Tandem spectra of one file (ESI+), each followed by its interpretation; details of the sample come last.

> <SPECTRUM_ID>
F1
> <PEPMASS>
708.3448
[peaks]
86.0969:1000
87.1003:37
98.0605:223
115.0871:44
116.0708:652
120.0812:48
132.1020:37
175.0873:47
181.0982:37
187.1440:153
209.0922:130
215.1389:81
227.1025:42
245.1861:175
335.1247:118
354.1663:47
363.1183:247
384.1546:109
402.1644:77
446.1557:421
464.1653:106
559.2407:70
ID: Fragments with one fitting formula: 116.0708 C5H10NO2+, 98.0605 C5H8NO+, 86.0969 C5H12N+. No confident formula. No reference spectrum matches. It comes off at 387 s.

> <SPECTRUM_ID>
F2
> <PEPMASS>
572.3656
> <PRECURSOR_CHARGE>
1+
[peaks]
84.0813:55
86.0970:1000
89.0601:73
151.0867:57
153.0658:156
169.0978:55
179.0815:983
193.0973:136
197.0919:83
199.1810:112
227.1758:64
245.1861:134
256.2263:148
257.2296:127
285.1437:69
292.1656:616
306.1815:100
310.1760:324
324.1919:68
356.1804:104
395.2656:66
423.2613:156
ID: Best ion formula, uncertain: C27H50N5O8+. It comes off at 390 s.

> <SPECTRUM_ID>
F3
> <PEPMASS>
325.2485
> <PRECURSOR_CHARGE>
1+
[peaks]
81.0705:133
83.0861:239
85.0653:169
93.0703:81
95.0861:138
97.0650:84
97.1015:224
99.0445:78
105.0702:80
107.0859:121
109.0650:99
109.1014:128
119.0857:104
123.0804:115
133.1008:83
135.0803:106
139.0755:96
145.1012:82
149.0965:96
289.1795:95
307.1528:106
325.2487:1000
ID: Best ion formula, uncertain: C18H33N2O3+. It comes off at 390 s.

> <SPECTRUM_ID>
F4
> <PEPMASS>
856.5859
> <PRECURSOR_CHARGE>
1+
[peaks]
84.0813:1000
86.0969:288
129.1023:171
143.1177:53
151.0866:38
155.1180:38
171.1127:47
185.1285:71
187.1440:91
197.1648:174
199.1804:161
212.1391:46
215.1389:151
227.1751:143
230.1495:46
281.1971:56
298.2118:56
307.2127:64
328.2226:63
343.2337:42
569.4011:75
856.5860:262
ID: Fragments with one fitting formula: 129.1023 C6H13N2O+, 86.0969 C5H12N+, 84.0813 C5H10N+. No confident formula. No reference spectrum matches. It comes off at 391 s.

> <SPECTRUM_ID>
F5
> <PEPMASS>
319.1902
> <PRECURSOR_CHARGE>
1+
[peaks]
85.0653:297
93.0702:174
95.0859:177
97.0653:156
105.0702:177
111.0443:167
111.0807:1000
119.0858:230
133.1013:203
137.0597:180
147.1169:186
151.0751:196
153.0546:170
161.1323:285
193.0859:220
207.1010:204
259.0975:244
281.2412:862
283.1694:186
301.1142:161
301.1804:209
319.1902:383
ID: Precursor loses H2O to 301.1804, 2 H2O to 283.1694. Likely formula C19H26O4 ([M+H]+, ion C19H27O4+). It comes off at 392 s.

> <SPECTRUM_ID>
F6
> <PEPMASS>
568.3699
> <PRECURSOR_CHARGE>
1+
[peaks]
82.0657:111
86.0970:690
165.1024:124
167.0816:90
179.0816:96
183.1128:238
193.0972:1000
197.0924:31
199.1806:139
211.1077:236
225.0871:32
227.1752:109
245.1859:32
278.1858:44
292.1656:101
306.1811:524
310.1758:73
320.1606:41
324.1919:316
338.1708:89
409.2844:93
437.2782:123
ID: Best ion formula, uncertain: C28H50N5O7+. It comes off at 392 s.

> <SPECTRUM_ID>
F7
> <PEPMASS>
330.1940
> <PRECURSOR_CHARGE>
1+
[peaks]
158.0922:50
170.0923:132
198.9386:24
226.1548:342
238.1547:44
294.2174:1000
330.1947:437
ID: Precursor loses HCl to 294.2174. Fragments with one fitting formula: 170.0923 C7H12N3O2+, 158.0922 C6H12N3O2+. Tentative formulas, best first: C16H29ClN3O2+ (score 0.10, explains 80%). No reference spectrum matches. It comes off at 393 s.

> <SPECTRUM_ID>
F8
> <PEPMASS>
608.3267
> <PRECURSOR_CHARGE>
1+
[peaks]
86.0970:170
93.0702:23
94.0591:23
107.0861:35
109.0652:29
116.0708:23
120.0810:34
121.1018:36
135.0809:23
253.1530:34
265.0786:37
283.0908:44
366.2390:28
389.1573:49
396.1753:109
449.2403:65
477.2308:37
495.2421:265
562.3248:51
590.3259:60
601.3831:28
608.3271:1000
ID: Fragments with one fitting formula: 121.1018 C9H13+, 107.0861 C8H11+, 86.0970 C5H12N+. No confident formula. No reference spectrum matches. It comes off at 393 s.

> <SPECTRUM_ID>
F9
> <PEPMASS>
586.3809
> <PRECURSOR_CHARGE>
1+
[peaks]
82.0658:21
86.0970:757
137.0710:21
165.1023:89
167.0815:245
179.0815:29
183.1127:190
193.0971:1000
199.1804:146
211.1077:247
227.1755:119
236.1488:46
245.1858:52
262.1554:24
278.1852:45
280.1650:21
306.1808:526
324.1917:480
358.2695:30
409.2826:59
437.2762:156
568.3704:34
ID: Likely formula C28H51N5O8 ([M+H]+, ion C28H52N5O8+). It comes off at 394 s.

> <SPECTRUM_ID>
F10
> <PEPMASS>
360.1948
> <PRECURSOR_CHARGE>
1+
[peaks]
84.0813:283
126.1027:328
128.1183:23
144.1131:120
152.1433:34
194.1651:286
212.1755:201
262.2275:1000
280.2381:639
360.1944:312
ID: Precursor loses SO3 to 280.2381. Best ion formula, uncertain: C16H30N3O4S+. It comes off at 395 s.

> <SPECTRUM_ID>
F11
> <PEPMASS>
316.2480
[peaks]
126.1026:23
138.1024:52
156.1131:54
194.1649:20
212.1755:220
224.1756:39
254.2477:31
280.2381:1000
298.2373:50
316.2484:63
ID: Best ion formula, uncertain: C17H34NO4+. Some main peaks are unassigned, so the spectrum may be mixed. It comes off at 395 s.

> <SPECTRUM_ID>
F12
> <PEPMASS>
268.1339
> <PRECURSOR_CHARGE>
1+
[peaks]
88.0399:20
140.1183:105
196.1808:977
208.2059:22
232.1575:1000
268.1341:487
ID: Precursor loses HCl to 232.1575. Fragments with one fitting formula: 140.1183 C7H14N3+. No confident formula. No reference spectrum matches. It comes off at 396 s.

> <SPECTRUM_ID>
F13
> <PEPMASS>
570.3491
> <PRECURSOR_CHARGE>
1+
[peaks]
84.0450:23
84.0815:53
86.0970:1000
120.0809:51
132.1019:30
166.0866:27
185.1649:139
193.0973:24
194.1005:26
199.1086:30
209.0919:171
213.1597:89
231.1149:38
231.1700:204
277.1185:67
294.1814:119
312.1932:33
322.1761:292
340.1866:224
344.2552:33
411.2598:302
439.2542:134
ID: Likely formula C27H47N5O8 ([M+H]+, ion C27H48N5O8+). Likely class: Carboxylic acids and derivatives. It comes off at 396 s.

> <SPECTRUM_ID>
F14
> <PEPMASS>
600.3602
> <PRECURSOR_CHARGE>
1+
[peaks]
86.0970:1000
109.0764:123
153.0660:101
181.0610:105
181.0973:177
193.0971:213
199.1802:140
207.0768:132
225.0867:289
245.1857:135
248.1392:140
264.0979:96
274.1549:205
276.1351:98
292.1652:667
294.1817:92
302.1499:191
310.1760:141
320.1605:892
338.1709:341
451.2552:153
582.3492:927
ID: Fragments with one fitting formula: 153.0660 C7H9N2O2+, 109.0764 C6H9N2+, 86.0970 C5H12N+. Tentative formulas, best first: C28H50N5O9+ (score 0.48, explains 100%). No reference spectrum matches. It comes off at 397 s.

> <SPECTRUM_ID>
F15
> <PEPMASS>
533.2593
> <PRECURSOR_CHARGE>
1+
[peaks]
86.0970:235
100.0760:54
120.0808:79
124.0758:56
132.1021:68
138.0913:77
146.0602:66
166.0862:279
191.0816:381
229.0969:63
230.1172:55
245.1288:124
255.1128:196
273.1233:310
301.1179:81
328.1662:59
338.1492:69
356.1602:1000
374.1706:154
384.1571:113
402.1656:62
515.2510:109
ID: Precursor loses H2O to 515.2510. Fragments with one fitting formula: 138.0913 C8H12NO+, 120.0808 C8H10N+, 86.0970 C5H12N+. Tentative formulas, best first: C26H37N4O8+ (score 0.10, explains 100%). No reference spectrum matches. It comes off at 398 s.

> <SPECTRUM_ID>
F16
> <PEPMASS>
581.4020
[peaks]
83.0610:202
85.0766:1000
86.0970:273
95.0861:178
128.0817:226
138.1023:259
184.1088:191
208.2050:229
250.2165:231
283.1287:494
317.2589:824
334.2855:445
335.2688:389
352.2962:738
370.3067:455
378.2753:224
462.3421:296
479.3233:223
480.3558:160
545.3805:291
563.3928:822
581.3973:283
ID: Precursor loses H2O to 563.3928. Fragments with one fitting formula: 128.0817 C5H10N3O+, 86.0970 C5H12N+, 85.0766 C4H9N2+. Tentative formulas, best first: C29H53N6O6+ (score 0.47, explains 92%). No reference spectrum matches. It comes off at 399 s.

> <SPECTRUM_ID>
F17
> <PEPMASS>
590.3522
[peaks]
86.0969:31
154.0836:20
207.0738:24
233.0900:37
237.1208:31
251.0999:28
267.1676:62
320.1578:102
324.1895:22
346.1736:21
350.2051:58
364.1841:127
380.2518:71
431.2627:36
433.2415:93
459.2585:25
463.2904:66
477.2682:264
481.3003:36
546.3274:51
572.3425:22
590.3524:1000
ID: Likely formula C28H49N5O7 ([M+Na]+, ion C28H49N5NaO7+). It comes off at 399 s.

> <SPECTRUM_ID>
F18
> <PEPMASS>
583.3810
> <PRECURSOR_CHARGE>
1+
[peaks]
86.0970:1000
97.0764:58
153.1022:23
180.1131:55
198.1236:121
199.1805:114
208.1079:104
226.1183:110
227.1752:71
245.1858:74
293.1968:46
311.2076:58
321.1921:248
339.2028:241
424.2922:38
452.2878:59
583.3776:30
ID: Best ion formula, uncertain: C28H51N6O7+. It comes off at 400 s.

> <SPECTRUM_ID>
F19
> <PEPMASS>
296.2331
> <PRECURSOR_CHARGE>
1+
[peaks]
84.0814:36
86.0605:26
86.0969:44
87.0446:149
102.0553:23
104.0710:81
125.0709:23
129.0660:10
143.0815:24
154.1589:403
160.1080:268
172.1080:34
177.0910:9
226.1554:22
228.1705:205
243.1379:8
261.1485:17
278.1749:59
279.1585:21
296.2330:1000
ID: Precursor loses C5H8 to 228.1705. Best ion formula, uncertain: C16H30N3O2+. It comes off at 403 s.

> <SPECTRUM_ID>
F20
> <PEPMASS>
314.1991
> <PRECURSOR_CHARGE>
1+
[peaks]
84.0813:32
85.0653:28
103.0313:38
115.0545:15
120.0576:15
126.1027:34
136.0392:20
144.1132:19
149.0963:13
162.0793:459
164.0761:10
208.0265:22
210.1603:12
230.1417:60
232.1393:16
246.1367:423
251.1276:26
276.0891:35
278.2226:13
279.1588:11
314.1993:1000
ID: Precursor loses C5H8 to 246.1367. Fragments with one fitting formula: 126.1027 C6H12N3+, 85.0653 C5H9O+, 84.0813 C5H10N+. Tentative formulas, best first: C16H29ClN3O+ (score 0.19, explains 76%). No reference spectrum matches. It comes off at 404 s.

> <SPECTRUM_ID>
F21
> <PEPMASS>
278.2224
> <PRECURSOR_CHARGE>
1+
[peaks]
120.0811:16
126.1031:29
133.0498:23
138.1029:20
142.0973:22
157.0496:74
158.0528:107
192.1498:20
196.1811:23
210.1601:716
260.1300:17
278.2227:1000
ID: Precursor loses C5H8 to 210.1601. Tentative formulas, best first: C16H28N3O+ (score 0.40, explains 57%). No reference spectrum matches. It comes off at 405 s.

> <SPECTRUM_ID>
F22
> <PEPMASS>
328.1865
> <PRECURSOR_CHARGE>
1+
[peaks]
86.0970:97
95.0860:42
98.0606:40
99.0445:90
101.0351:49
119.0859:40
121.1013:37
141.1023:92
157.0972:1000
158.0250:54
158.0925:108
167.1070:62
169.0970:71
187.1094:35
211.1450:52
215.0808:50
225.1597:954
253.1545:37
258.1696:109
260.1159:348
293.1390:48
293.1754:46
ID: Fragments with one fitting formula: 158.0925 C6H12N3O2+, 157.0972 C7H13N2O2+, 86.0970 C5H12N+. Tentative formulas, best first: C15H26N3O5+ (score 0.64, explains 82%). Top candidate: [M+H]+ of C15H25N3O5. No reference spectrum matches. It comes off at 407 s.

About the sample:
Source given for the study: environmental samples
Instrument: Q Exactive
Preparation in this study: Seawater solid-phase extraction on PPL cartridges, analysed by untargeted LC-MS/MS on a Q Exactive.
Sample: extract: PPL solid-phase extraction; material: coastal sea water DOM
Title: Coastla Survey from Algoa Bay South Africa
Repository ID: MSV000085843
